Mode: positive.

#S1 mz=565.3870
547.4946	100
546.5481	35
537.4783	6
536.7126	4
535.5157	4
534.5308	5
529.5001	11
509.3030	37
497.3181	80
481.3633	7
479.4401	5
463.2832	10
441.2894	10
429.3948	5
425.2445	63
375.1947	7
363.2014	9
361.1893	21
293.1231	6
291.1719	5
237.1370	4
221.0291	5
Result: Best ion formula, uncertain: C36H53O5+. This scan alone may not settle the call. Some main peaks are unassigned, so the spectrum may be mixed. RT 16.2 min.

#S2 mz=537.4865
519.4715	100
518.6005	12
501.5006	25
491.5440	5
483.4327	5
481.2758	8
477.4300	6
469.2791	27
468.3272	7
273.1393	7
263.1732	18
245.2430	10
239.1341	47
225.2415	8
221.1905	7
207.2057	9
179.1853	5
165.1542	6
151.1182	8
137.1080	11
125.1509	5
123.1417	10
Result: Best ion formula, uncertain: C34H65O4+. This scan alone may not settle the call. RT 16.2 min.

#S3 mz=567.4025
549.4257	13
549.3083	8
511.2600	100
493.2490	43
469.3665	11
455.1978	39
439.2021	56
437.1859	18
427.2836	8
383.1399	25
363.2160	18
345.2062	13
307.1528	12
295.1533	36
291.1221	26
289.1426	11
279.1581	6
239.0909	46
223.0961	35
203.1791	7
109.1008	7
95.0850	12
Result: Likely formula C36H54O5 ([M+H]+, ion C36H55O5+). Some main peaks are unassigned, so the spectrum may be mixed. RT 16.1 min.

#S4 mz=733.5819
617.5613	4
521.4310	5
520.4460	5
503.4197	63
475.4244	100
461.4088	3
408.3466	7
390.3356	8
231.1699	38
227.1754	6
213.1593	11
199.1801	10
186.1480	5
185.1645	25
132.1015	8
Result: Ranked ion formulas (unconfirmed): C40H82N2O7P+ (97% of fragment height); C42H77N4O6+ (97% of fragment height). If right, neutral C40H81N2O7P, [M+H]+. Under C40H82N2O7P+: fragment formulas: 521.4310 C29H62O5P+, 520.4460 C29H63NO4P+, 503.4197 C29H60O4P+, 475.4244 C28H60O3P+, 408.3466 C25H46NO3+, 390.3356 C25H44NO2+, 231.1699 C11H23N2O3+, 227.1754 C12H23N2O2+, 213.1593 C11H21N2O2+, 199.1801 C11H23N2O+, 186.1480 C10H20NO2+, 185.1645 C10H21N2O+, 132.1015 C6H14NO2+. RT 16.1 min.

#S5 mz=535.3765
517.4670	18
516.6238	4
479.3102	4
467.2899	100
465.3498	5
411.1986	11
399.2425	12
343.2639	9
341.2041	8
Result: Best ion formula, uncertain: C35H51O4+. This scan alone may not settle the call. Some main peaks are unassigned, so the spectrum may be mixed. RT 16.0 min.

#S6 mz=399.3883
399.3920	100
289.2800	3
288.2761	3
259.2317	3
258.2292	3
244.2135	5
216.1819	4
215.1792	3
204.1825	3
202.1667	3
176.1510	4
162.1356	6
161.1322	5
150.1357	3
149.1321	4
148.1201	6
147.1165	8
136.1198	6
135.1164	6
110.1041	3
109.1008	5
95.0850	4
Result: Fragments with one fitting formula: 161.1322 C12H17+, 149.1321 C11H17+, 147.1165 C11H15+, 135.1164 C10H15+, 109.1008 C8H13+, 95.0850 C7H11+. RT 15.9 min.

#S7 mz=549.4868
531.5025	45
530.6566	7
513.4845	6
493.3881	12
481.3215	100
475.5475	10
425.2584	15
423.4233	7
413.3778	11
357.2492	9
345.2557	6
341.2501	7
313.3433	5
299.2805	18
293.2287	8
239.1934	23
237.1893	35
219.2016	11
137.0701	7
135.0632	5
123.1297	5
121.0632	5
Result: Ion formula C35H65O4+; adduct and structure open. This scan alone may not settle the call. Some main peaks are unassigned, so the spectrum may be mixed. RT 15.9 min.

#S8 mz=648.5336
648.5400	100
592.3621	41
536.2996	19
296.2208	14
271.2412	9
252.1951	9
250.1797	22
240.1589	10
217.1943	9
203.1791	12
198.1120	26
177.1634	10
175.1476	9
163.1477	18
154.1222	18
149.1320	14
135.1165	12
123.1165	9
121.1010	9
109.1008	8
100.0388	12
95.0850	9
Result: Fragments with one fitting formula: 163.1477 C12H19+, 154.1222 C9H16NO+, 149.1320 C11H17+, 135.1165 C10H15+, 123.1165 C9H15+, 121.1010 C9H13+, 109.1008 C8H13+, 100.0388 C4H6NO2+, 95.0850 C7H11+. RT 16.0 min.

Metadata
Source given for the study: soil microbial community
Mass spectrometer: LTQ Orbitrap Velos Pro
Material: arid grassland soil
Time: 180 min after wet-up
Method: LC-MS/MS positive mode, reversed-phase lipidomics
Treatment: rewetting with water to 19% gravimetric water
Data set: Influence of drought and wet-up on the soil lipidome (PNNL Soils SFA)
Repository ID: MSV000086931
